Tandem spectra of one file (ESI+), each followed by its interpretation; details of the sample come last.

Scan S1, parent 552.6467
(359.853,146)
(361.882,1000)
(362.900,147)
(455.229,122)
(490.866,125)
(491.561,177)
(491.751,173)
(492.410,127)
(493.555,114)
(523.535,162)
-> Likely inorganic or metal-containing ion. Observed at 1104 s.

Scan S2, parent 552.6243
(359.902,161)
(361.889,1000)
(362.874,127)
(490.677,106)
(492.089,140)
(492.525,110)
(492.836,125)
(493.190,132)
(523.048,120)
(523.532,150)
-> Likely inorganic or metal-containing ion. Observed at 1112 s.

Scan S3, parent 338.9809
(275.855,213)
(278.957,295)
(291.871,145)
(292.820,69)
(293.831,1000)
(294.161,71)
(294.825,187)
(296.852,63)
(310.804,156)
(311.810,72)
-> Likely inorganic or metal-containing ion. Observed at 1120 s.

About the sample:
Species: Fungi
MS platform: amaZon X
Preparation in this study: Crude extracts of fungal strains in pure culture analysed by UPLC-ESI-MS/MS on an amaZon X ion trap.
Material: crude extract of pure fungal culture
Method: UPLC-ESI-MS/MS, amaZon X
Setting: root endosphere isolate
Dataset: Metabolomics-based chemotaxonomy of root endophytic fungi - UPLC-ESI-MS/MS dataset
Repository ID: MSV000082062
